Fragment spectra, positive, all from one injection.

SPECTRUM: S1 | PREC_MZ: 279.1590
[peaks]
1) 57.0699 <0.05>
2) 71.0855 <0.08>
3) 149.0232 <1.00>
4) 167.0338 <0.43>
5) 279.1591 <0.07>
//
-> [M+H]+ of C16H22O4; best candidate, uncertain: MEHP, CCCCC(CC)COC(=O)c1ccccc1C(=O)O. Likely class: Benzene and substituted derivatives. tR 27.4 min. CE 21.
Peaks: m/z 57.0699 C4H9+; m/z 71.0855 C5H11+; m/z 149.0232 C8H5O3+; m/z 167.0338 C8H7O4+; m/z 279.1591 precursor
Candidates for C16H22O4 [M+H]+, with the chance of each: MEHP, CCCCC(CC)COC(=O)c1ccccc1C(=O)O: 0.67; Octyl hydrogen phthalate, CCCCCCCCOC(=O)c1ccccc1C(=O)O: 0.04; something else: 0.29

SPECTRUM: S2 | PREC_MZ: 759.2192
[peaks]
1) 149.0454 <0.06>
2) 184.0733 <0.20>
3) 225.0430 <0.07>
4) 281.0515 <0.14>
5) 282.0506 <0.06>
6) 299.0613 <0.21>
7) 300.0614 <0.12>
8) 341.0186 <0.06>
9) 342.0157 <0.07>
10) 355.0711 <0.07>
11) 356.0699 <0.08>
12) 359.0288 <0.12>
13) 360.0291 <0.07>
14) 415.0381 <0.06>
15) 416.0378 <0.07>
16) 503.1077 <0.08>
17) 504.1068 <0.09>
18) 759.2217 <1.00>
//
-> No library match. Formula: undetermined. tR 27.4 min. CE 21.

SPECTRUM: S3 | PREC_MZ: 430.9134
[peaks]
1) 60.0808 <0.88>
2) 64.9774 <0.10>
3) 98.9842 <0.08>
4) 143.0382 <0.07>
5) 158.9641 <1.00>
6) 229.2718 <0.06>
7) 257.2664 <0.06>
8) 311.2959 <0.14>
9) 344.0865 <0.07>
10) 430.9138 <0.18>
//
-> Reads as inorganic or metal-containing ion. The spectrum may be mixed. tR 27.4 min. CE 21.

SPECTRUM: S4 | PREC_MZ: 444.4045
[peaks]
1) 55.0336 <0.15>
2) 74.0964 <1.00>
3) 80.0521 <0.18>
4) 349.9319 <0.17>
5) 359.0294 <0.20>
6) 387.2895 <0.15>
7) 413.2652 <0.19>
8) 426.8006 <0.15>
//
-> Tentative composition C26H54NO4+. A better scan would help confirm this. Much of the strong signal is not assigned to this ion. tR 27.5 min. CE 21.

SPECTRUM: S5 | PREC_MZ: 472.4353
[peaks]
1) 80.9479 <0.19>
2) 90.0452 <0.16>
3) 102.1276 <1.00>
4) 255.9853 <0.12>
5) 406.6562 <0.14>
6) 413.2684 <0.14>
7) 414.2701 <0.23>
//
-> Tentative composition C28H58NO4+. A better scan would help confirm this. tR 27.4 min. CE 21.
Peaks: m/z 102.1276 C6H16N+

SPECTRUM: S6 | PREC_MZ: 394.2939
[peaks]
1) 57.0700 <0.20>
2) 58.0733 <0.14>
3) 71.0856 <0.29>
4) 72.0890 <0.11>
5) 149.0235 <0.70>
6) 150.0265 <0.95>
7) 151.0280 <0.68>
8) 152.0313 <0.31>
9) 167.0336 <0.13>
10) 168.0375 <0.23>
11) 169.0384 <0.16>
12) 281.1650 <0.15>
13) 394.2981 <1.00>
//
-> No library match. Formula: undetermined. tR 27.5 min. CE 21.

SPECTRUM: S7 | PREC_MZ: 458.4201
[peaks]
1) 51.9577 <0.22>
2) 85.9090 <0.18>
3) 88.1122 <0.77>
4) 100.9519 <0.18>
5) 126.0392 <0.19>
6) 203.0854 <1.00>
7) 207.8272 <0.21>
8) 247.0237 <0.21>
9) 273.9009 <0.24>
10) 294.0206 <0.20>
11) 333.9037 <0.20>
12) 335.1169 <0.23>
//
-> Tentative composition C27H56NO4+. A better scan would help confirm this. Much of the strong signal is not assigned to this ion. tR 27.5 min. CE 21.

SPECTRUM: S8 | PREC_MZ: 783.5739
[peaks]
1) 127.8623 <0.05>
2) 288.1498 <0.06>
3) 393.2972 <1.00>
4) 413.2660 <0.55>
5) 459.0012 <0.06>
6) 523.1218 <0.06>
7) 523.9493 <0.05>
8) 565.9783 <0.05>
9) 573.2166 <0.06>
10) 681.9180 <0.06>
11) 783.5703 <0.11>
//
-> C46H80NaO8+; most likely C46H80O8 as [M+Na]+. No structure assigned. A better scan would help confirm this. tR 27.4 min. CE 21.
Peaks: m/z 393.2972 C22H42NaO4+; m/z 413.2660 C24H38NaO4+; m/z 783.5703 precursor

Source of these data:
Organism or sample type: Homo sapiens; human cytomegalovirus
Acquired on: Thermo Orbitrap Exploris 240
This injection: method: positive mode, reversed phase C18; time: 72 hours post infection; treatment: HCMV infection with vehicle (water); material: cultured primary fibroblast cells; strain: primary human foreskin fibroblasts (HFF); chromatography: Reversed phase; Phenomenex Kinetex C18 (100 x 2.1mm,2.6um)
Dataset: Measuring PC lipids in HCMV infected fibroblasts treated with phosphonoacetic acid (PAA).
